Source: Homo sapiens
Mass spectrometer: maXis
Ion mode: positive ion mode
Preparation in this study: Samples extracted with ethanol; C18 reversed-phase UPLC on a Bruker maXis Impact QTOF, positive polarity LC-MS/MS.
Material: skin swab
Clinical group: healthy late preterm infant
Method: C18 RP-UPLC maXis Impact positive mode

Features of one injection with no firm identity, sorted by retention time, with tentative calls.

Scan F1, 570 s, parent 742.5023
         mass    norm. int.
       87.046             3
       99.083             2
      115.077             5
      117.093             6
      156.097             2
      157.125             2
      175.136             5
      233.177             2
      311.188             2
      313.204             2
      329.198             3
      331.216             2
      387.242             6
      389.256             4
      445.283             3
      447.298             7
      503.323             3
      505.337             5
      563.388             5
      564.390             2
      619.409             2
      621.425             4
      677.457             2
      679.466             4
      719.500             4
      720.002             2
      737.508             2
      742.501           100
Small ions: 117.093 C6H13O2+, 115.077 C6H11O2+, 87.046 C4H7O2+. Candidate ion formulas, none certain: C40H73NO9P+ 0.36; C47H68NO6+ 0.08. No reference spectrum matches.

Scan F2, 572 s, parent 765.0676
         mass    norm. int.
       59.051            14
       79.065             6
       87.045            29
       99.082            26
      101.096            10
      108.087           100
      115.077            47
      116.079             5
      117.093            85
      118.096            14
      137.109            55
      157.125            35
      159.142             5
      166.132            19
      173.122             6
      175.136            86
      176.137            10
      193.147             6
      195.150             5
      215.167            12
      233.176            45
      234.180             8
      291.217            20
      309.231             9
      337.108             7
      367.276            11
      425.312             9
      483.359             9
Small ions: 137.109 C8H13N2+, 117.093 C6H13O2+, 99.082 C6H11O+, 87.045 C4H7O2+. No confident formula. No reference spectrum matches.

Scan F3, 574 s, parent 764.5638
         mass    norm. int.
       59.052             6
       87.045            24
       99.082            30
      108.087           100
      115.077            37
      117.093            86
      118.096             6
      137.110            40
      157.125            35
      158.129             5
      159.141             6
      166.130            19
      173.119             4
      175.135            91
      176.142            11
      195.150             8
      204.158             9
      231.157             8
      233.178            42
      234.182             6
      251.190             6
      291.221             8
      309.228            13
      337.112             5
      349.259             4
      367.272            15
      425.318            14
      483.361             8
Best ion formula, uncertain: C44H79NO7P+. A better scan would help confirm this. Confidence 0.64.
Annotated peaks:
  87.045 C4H7O2+
  99.082 C6H11O+
  115.077 C6H11O2+
  117.093 C6H13O2+
  173.119 C9H17O3+
  204.158 C10H22NO3+
  231.157 C12H23O4+
  425.318 C25H46O3P+
  483.361 C28H52O4P+

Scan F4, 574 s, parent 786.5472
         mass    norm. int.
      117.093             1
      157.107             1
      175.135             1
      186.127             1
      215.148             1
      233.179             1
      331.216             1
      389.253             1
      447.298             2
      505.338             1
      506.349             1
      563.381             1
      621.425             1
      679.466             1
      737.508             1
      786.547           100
A weak lead: PC O-36:6, C44H78NO7P, [M+Na]+. Another ion of the same compound would help confirm this. Confidence 0.66.
Annotated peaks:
  117.093 C6H13O2+
  786.547 C44H78NNaO7P+ (precursor)

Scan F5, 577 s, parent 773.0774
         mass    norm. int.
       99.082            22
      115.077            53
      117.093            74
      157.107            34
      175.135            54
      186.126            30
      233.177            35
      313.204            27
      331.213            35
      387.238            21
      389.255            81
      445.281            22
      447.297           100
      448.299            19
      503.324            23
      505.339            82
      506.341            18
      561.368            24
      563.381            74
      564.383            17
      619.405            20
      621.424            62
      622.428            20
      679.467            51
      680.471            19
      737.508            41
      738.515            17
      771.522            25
Small ions: 115.077 C6H11O2+. No confident formula. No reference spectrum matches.

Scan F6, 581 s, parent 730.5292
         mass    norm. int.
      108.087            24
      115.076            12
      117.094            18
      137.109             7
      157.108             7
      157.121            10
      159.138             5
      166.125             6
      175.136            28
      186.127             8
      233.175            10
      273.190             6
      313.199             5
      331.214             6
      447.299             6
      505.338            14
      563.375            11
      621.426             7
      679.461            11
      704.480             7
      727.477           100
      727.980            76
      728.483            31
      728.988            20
Small ions: 166.125 C10H16NO+, 137.109 C8H13N2+. No confident formula. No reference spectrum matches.

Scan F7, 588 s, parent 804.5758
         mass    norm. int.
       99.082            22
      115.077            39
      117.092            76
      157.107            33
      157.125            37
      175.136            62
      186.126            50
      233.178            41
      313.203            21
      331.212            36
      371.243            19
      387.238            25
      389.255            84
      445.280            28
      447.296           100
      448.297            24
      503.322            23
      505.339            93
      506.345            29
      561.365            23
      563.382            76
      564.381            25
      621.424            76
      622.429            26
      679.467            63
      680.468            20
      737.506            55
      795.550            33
Small ions: 115.077 C6H11O2+. No confident formula. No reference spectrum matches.

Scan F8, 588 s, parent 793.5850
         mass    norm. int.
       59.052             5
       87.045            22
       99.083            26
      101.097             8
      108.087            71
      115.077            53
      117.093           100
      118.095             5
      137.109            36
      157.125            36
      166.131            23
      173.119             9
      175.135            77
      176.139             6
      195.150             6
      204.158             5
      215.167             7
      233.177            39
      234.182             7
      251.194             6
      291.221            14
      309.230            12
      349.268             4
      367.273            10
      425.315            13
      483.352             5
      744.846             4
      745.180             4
Small ions: 137.109 C8H13N2+, 87.045 C4H7O2+. No confident formula. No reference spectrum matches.

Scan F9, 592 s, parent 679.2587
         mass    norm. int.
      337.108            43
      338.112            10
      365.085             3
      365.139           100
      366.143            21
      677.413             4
Candidate ion formulas, none certain: C33H43O15+ 0.49; C31H44NaO15+ 0.08. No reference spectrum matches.

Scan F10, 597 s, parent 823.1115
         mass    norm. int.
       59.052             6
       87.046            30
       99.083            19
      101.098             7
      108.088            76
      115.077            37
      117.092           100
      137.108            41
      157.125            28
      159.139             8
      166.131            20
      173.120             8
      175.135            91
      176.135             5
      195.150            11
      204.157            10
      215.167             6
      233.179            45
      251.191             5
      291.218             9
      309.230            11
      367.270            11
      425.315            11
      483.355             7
Small ions: 137.108 C8H13N2+, 87.046 C4H7O2+. No confident formula. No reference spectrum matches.

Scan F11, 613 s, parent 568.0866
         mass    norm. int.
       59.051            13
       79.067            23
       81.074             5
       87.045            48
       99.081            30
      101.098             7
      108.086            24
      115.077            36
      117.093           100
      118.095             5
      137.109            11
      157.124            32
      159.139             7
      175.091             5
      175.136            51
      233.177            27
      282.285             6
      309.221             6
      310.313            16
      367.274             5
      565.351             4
Small ions: 137.109 C8H13N2+, 117.093 C6H13O2+, 87.045 C4H7O2+, 59.051 C3H7O+. No confident formula. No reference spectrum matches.

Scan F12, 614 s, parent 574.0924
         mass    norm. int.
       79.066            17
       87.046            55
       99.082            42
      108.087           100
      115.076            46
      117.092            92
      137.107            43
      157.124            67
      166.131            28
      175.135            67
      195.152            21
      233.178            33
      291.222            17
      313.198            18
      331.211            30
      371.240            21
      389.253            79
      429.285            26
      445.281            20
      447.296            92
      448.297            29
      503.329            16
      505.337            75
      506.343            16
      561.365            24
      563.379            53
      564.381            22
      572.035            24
Small ions: 157.124 C9H17O2+, 99.082 C6H11O+. No confident formula. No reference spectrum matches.

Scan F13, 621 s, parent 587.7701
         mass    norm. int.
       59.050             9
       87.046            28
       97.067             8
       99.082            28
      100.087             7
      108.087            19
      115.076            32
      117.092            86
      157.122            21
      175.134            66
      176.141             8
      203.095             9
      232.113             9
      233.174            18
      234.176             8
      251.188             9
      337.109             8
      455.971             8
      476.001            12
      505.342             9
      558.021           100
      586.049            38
Small ions: 97.067 C6H9O+, 87.046 C4H7O2+, 59.050 C3H7O+. No confident formula. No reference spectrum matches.

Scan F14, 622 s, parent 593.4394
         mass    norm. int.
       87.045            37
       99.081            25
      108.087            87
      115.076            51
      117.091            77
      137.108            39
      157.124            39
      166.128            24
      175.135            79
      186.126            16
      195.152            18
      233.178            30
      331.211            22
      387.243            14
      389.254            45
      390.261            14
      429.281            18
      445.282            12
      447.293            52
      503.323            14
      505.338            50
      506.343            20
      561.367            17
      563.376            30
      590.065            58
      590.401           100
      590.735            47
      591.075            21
Small ions: 157.124 C9H17O2+, 137.108 C8H13N2+, 87.045 C4H7O2+. No confident formula. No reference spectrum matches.

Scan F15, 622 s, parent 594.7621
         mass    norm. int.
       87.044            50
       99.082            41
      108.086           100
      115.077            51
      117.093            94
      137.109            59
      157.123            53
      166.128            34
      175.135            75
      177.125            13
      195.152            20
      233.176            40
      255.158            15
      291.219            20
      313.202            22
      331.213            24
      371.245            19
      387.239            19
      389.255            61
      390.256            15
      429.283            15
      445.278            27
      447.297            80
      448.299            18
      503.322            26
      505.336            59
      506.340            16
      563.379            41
Small ions: 137.109 C8H13N2+, 87.044 C4H7O2+. No confident formula. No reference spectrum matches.
